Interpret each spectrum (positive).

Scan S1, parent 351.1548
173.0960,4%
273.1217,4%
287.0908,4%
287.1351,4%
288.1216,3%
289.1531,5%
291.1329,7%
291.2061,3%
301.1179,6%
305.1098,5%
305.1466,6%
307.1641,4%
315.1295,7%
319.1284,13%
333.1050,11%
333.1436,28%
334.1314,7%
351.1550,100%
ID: No annotation. Retention time: 2.8 min.

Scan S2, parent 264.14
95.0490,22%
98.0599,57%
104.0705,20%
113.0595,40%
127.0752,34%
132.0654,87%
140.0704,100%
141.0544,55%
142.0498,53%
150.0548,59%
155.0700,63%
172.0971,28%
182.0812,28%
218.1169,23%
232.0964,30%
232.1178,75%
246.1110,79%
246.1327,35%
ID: Small ions: 98.0599 C5H8NO+, 95.0490 C6H7O+. Retention time: 2.8 min.

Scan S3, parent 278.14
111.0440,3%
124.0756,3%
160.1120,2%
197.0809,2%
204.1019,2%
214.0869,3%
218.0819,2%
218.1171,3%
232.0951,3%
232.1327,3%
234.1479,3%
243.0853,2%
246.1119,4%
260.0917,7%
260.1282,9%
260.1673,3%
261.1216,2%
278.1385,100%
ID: Small ions: 160.1120 C11H14N+, 124.0756 C7H10NO+, 111.0440 C6H7O2+. Retention time: 2.8 min.

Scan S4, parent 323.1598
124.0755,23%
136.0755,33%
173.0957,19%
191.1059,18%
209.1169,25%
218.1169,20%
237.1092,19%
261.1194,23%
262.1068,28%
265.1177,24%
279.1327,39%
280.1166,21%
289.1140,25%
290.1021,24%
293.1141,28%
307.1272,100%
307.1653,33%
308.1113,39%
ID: Small ions: 136.0755 C8H10NO+, 124.0755 C7H10NO+. Retention time: 2.8 min.

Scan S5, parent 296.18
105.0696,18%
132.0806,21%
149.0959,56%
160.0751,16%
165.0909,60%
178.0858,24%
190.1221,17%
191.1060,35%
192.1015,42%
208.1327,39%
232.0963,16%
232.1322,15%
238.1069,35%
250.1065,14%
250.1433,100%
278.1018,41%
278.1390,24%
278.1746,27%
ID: Small ions: 149.0959 C10H13O+, 132.0806 C9H10N+, 105.0696 C8H9+. Retention time: 2.9 min.

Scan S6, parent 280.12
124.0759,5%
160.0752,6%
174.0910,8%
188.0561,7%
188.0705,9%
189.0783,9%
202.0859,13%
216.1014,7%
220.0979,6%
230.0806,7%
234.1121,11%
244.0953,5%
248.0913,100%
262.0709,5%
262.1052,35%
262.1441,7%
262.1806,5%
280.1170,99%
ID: Small ions: 124.0759 C7H10NO+. Retention time: 2.9 min.

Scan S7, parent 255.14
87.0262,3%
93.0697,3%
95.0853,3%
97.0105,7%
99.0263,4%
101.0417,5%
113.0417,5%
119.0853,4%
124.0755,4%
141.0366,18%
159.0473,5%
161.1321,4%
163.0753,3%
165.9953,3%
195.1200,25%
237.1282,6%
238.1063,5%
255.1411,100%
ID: Small ions: 161.1321 C12H17+, 119.0853 C9H11+, 95.0853 C7H11+, 93.0697 C7H9+. Retention time: 3.0 min.

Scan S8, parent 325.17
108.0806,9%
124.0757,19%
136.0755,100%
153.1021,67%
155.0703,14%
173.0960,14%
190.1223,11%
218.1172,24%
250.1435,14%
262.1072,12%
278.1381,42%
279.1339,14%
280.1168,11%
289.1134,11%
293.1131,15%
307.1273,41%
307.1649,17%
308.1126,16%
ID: Small ions: 153.1021 C8H13N2O+, 136.0755 C8H10NO+, 124.0757 C7H10NO+, 108.0806 C7H10N+. Retention time: 3.0 min.
